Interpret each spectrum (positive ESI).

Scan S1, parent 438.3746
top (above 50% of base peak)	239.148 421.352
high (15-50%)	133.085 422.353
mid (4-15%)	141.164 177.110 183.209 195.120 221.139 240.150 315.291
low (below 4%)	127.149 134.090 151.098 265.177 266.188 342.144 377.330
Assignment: Best ion formula, uncertain: C23H52NO6+. (p = 0.53). Eluted at 403 s.
Peak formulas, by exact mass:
141.164: C10H21+
183.209: C13H27+
195.120: C8H19O5+
239.148: C10H23O6+
421.352: C23H49O6+ (NH3 lost)
Candidates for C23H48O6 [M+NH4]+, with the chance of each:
2-[2-[2-[2-(2-tridecoxyethoxy)ethoxy]ethoxy]ethoxy]ethanol, CCCCCCCCCCCCCOCCOCCOCCOCCOCCO 0.23
something else 0.77

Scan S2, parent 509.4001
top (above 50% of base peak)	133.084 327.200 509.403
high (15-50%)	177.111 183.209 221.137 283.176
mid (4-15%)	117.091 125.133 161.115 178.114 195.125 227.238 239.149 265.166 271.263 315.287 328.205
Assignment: Likely formula C27H56O8 ([M+H]+, ion C27H57O8+). A better scan would help confirm this. (p = 0.77). Eluted at 406 s.
Peak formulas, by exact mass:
117.091: C6H13O2+
125.133: C9H17+
161.115: C8H17O3+
183.209: C13H27+
227.238: C15H31O+
239.149: C10H23O6+
271.263: C17H35O2+
283.176: C12H27O7+
315.287: C19H39O3+
327.200: C14H31O8+
509.403: C27H57O8+ precursor
Candidates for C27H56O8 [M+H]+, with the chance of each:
CCCCCCCCCCCCCOCCOCCOCCOCCOCCOCCOCCO 0.20
CC(C)CCCCCCCCCCOCCOCCOCCOCCOCCOCCOCCO 0.08
something else 0.72

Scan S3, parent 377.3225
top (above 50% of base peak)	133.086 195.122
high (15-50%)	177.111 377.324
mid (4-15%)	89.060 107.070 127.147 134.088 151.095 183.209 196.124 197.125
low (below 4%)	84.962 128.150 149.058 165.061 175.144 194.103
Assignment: Best ion formula, uncertain: C21H45O5+. (p = 0.69). Eluted at 408 s.
Peak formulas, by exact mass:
107.070: C4H11O3+
127.147: C9H19+
151.095: C6H15O4+
183.209: C13H27+
195.122: C8H19O5+
377.324: C21H45O5+ precursor
Candidates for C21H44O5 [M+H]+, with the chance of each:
2-[2-[2-(2-tridecoxyethoxy)ethoxy]ethoxy]ethanol, CCCCCCCCCCCCCOCCOCCOCCOCCO 0.13
something else 0.87

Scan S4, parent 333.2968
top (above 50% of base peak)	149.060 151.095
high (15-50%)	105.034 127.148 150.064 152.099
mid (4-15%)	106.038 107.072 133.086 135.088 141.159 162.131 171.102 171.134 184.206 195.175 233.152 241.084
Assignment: Ion formula C19H41O4+; adduct and structure open. A better scan would help confirm this. Eluted at 409 s.

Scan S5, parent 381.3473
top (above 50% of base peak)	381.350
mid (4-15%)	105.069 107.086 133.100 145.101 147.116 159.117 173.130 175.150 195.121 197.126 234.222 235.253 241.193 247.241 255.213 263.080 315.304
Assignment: Best ion formula, uncertain: C28H45+. A better scan would help confirm this. (p = 0.74). Eluted at 413 s.
Peak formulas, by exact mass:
105.069: C8H9+
107.086: C8H11+
133.100: C10H13+
145.101: C11H13+
147.116: C11H15+
159.117: C12H15+
173.130: C13H17+
241.193: C18H25+
247.241: C18H31+
315.304: C23H39+ (C5H6 lost)
381.350: C28H45+ precursor

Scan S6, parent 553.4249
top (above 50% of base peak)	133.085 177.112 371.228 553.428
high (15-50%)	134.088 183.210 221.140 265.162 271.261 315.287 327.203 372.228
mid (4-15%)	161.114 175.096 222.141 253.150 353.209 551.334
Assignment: Best ion formula, uncertain: C29H61O9+. A better scan would help confirm this. (p = 0.76). Eluted at 413 s.
Peak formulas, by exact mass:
133.085: C6H13O3+
175.096: C8H15O4+
177.112: C8H17O4+
183.210: C13H27+
221.140: C10H21O5+
265.162: C12H25O6+
271.261: C17H35O2+
315.287: C19H39O3+
371.228: C16H35O9+
553.428: C29H61O9+ precursor

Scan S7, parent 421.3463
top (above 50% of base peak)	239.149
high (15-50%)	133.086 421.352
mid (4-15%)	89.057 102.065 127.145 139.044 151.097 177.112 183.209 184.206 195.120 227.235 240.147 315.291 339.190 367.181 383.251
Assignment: Likely formula C23H48O6 ([M+H]+, ion C23H49O6+). (p = 0.73). Eluted at 414 s.
Peak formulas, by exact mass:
151.097: C6H15O4+
183.209: C13H27+
195.120: C8H19O5+
227.235: C15H31O+
239.149: C10H23O6+
315.291: C19H39O3+
421.352: C23H49O6+ precursor
Candidates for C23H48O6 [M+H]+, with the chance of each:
2-[2-[2-[2-(2-tridecoxyethoxy)ethoxy]ethoxy]ethoxy]ethanol, CCCCCCCCCCCCCOCCOCCOCCOCCOCCO 0.20
CC(C)CCCCCCCCCCOCCOCCOCCOCCOCCO 0.06
something else 0.74

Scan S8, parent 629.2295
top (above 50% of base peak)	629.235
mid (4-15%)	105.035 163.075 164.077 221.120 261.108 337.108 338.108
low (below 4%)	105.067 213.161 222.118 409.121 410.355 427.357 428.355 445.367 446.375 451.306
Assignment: Best ion formula, uncertain: C34H38NaO10+. Another ion of the same compound would help confirm this. Eluted at 416 s.

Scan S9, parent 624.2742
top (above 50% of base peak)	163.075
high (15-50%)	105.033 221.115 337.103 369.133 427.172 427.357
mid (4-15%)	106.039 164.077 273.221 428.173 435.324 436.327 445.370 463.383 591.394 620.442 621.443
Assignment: Likely formula C34H38O10 ([M+NH4]+, ion C34H42NO10+). A better scan would help confirm this. (p = 0.79). Eluted at 416 s.
Peak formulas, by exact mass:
105.033: C7H5O+
163.075: C10H11O2+
221.115: C13H17O3+
273.221: C19H29O+
369.133: C21H21O6+
427.172: C24H27O7+

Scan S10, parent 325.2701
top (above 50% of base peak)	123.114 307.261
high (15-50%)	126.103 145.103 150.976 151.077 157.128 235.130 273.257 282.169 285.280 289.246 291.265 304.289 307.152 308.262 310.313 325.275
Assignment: Best ion formula, uncertain: C20H37O3+. A better scan would help confirm this. Eluted at 418 s.

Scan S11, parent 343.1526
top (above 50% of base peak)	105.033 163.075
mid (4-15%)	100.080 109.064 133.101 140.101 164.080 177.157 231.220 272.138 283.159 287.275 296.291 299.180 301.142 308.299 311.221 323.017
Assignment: Likely formula C20H22O5 ([M+H]+, ion C20H23O5+). A better scan would help confirm this. (p = 0.80). Eluted at 421 s.
Peak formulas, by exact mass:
105.033: C7H5O+
109.064: C7H9O+
133.101: C10H13+
163.075: C10H11O2+
301.142: C18H21O4+ (C2H2O lost)
Candidates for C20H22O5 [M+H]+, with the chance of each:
Di(propylene glycol) dibenzoate, CC(COCC(C)OC(=O)c1ccccc1)OC(=O)c1ccccc1 0.30
2-(2-benzoyloxypropoxy)propyl benzoate, CC(COC(=O)c1ccccc1)OCC(C)OC(=O)c1ccccc1 0.17
3-(3-benzoyloxypropoxy)propyl benzoate, O=C(OCCCOCCCOC(=O)c1ccccc1)c1ccccc1 0.10
3-(2-benzoyloxypropoxy)propyl benzoate, CC(COCCCOC(=O)c1ccccc1)OC(=O)c1ccccc1 0.03
something else 0.40

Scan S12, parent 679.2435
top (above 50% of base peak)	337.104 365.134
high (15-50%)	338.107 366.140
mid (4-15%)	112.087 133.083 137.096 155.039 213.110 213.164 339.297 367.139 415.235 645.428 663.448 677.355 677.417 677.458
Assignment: Best ion formula, uncertain: C35H35N8O5S+. (p = 0.58). Eluted at 422 s.
Peak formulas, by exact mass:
112.087: C5H10N3+
137.096: C9H13O+
Candidates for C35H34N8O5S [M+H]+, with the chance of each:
[C-]#[N+]C(=Cc1cc2c(s1)-c1ccc(N(C)CCOC(=O)NCc3ccc(COc4nc(N)nc5nc[nH]c45)cc3)cc1C2(C)C)C(=O)OC 0.20
COC(=O)C(C#N)=Cc1cc2c(s1)-c1ccc(N(C)CCOC(=O)NCc3ccc(COc4nc(N)nc5nc[nH]c45)cc3)cc1C2(C)C 0.10
something else 0.70

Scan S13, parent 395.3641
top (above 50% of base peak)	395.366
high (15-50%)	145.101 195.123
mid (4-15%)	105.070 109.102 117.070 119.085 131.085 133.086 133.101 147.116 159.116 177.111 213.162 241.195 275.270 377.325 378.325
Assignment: Best ion formula, uncertain: C29H47+. A better scan would help confirm this. (p = 0.69). Eluted at 424 s.
Peak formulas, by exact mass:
105.070: C8H9+
109.102: C8H13+
117.070: C9H9+
119.085: C9H11+
131.085: C10H11+
133.101: C10H13+
145.101: C11H13+
147.116: C11H15+
159.116: C12H15+
213.162: C16H21+
241.195: C18H25+
275.270: C20H35+
395.366: C29H47+ precursor

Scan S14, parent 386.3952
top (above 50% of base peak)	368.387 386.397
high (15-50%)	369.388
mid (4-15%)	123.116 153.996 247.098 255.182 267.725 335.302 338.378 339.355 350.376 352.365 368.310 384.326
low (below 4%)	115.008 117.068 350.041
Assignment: Best ion formula, uncertain: C24H52NO2+. A better scan would help confirm this. (p = 0.78). Eluted at 425 s.
Peak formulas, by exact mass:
123.116: C9H15+
338.378: C23H48N+ (CH4O2 lost)
350.376: C24H48N+ (2 H2O lost)
368.387: C24H50NO+ (H2O lost)
386.397: C24H52NO2+ precursor

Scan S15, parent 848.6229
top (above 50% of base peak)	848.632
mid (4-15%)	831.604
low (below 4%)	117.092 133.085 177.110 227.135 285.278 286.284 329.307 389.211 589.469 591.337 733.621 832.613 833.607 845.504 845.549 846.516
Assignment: [M+NH4]+ of C42H86O15; a weak lead is CCCCCCCCCCCCCCOCCOCCOCCOCCOCCOCCOCCOCCOCCOCCOCCOCCOCCOCCO or something close to it. Likely class: Organooxygen compounds. A better scan would help confirm this. (p = 0.51). Eluted at 431 s.
Peak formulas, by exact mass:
117.092: C6H13O2+
133.085: C6H13O3+
177.110: C8H17O4+
285.278: C18H37O2+
831.604: C42H87O15+ (NH3 lost)
848.632: C42H90NO15+ precursor
Candidates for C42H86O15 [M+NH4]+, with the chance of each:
CCCCCCCCCCCCCCOCCOCCOCCOCCOCCOCCOCCOCCOCCOCCOCCOCCOCCOCCO 0.36
something else 0.64

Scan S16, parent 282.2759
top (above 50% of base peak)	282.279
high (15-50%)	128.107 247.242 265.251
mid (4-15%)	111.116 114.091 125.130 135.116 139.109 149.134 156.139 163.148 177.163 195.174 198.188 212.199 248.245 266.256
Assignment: Probably FA 18:1 amide, C18H35NO, as [M+H]+. (p = 0.90). Eluted at 432 s.
Peak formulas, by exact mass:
111.116: C8H15+
114.091: C6H12NO+
125.130: C9H17+
128.107: C7H14NO+
135.116: C10H15+
195.174: C13H23O+ (C5H13N lost)
212.199: C13H26NO+ (C5H10 lost)
247.242: C18H31+ (H2O + NH3 lost)
265.251: C18H33O+ (NH3 lost)
282.279: C18H36NO+ precursor

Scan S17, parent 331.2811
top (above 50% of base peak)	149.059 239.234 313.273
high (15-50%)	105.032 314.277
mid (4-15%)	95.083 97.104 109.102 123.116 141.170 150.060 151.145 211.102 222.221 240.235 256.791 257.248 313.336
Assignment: A weak lead: MG 16:0, C19H38O4, [M+H]+. (p = 0.65). Eluted at 433 s.
Peak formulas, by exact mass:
95.083: C7H11+
109.102: C8H13+
123.116: C9H15+
239.234: C16H31O+ (C3H8O3 lost)
257.248: C16H33O2+ (C3H6O2 lost)
313.273: C19H37O3+ (H2O lost)

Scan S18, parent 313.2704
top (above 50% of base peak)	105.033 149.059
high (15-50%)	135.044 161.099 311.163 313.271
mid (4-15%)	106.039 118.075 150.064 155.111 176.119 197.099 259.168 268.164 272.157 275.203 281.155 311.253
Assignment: Best ion formula, uncertain: C19H37O3+. Another ion of the same compound would help confirm this. Eluted at 433 s.

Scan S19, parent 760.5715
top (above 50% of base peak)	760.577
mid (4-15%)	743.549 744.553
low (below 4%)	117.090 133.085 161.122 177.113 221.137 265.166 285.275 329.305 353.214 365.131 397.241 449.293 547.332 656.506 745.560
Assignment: [M+NH4]+ of C38H78O13; a weak lead is CCCCCCCCCCCCCCOCCOCCOCCOCCOCCOCCOCCOCCOCCOCCOCCOCCO or something close to it. Likely class: Organooxygen compounds. (p = 0.53). Eluted at 434 s.
Peak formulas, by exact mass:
117.090: C6H13O2+
133.085: C6H13O3+
177.113: C8H17O4+
221.137: C10H21O5+
285.275: C18H37O2+
329.305: C20H41O3+
353.214: C16H33O8+
397.241: C18H37O9+
547.332: C24H51O13+
656.506: C37H70NO8+
743.549: C38H79O13+ (NH3 lost)
760.577: C38H82NO13+ precursor
Candidates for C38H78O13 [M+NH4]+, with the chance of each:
CCCCCCCCCCCCCCOCCOCCOCCOCCOCCOCCOCCOCCOCCOCCOCCOCCO 0.53
something else 0.47

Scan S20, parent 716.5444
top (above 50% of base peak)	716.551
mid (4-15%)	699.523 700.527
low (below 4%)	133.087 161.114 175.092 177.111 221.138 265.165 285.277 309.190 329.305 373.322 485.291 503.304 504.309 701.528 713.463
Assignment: Best ion formula, uncertain: C36H78NO12+. A better scan would help confirm this. (p = 0.60). Eluted at 434 s.
Peak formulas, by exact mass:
133.087: C6H13O3+
177.111: C8H17O4+
221.138: C10H21O5+
285.277: C18H37O2+
309.190: C14H29O7+
329.305: C20H41O3+
503.304: C22H47O12+
699.523: C36H75O12+ (NH3 lost)
716.551: C36H78NO12+ precursor
Candidates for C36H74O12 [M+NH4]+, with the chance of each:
CCCCCCCCCCCCCCOCCOCCOCCOCCOCCOCCOCCOCCOCCOCCOCCO 0.20
something else 0.80

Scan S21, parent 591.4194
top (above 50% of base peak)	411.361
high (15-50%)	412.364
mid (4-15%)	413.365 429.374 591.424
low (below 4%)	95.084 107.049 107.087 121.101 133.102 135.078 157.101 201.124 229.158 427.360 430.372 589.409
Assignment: [M+H]+ of C35H58O7; a weak lead is CCC(CCC(C)C1CCC2C3C(=O)C=C4CC(OC5OC(CO)C(O)C(O)C5O)CCC4(C)C3CCC12C)C(C)C or something close to it. Likely class: Steroids and steroid derivatives. (p = 0.58). Eluted at 435 s.
Peak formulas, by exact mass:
411.361: C29H47O+
429.374: C29H49O2+
591.424: C35H59O7+ precursor
Candidates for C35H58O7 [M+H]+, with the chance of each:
CCC(CCC(C)C1CCC2C3C(=O)C=C4CC(OC5OC(CO)C(O)C(O)C5O)CCC4(C)C3CCC12C)C(C)C 0.58
something else 0.42

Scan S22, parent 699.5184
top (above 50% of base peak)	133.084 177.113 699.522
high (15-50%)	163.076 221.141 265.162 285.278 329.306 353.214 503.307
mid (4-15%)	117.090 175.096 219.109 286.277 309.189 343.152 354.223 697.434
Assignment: Best ion formula, uncertain: C36H75O12+. Another ion of the same compound would help confirm this. Eluted at 435 s.

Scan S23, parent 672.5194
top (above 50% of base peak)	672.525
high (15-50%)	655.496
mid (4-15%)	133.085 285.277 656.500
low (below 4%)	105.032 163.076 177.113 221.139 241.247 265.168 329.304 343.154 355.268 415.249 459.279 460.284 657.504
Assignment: Likely formula C34H70O11 ([M+NH4]+, ion C34H74NO11+). Likely class: Organooxygen compounds. (p = 0.79). Eluted at 437 s.
Peak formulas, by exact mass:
105.032: C7H5O+
133.085: C6H13O3+
163.076: C10H11O2+
221.139: C10H21O5+
285.277: C18H37O2+
329.304: C20H41O3+
415.249: C18H39O10+
459.279: C20H43O11+
655.496: C34H71O11+ (NH3 lost)
672.525: C34H74NO11+ precursor
Candidates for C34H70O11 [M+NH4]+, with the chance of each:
CCCCCCCCCCCCCCOCCOCCOCCOCCOCCOCCOCCOCCOCCOCCO 0.45
something else 0.55

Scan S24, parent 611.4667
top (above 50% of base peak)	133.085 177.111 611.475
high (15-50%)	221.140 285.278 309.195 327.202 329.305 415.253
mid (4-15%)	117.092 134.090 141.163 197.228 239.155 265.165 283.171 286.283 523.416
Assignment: Best ion formula, uncertain: C32H67O10+. (p = 0.58). Eluted at 437 s.
Peak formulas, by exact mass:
117.092: C6H13O2+
133.085: C6H13O3+
141.163: C10H21+
177.111: C8H17O4+
265.165: C12H25O6+
285.278: C18H37O2+
327.202: C14H31O8+
329.305: C20H41O3+
415.253: C18H39O10+
523.416: C28H59O8+ (C4H8O2 lost)
611.475: C32H67O10+ precursor
Candidates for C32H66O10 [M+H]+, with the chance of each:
CCCCCCCCCCCCCCOCCOCCOCCOCCOCCOCCOCCOCCOCCO 0.38
CC(C)(C)OCCCCCCCCCCCCOCCOCCOCCOCCOCCOCCOCCOCCO 0.04
something else 0.58

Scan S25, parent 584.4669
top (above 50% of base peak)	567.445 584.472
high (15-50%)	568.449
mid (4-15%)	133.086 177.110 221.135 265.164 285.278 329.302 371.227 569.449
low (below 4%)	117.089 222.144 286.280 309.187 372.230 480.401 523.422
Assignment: [M+NH4]+ of C30H62O9; a weak lead is CCCCCCCCCCCCCCOCCOCCOCCOCCOCCOCCOCCOCCO or something close to it. Likely class: Organooxygen compounds. (p = 0.51). Eluted at 438 s.
Peak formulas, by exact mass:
117.089: C6H13O2+
133.086: C6H13O3+
177.110: C8H17O4+
221.135: C10H21O5+
265.164: C12H25O6+
285.278: C18H37O2+
371.227: C16H35O9+
567.445: C30H63O9+ (NH3 lost)
584.472: C30H66NO9+ precursor
Candidates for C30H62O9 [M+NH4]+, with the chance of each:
CCCCCCCCCCCCCCOCCOCCOCCOCCOCCOCCOCCOCCO 0.51
something else 0.49

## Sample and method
Organism: Homo sapiens
MS platform: maXis
Material: skin swab
Data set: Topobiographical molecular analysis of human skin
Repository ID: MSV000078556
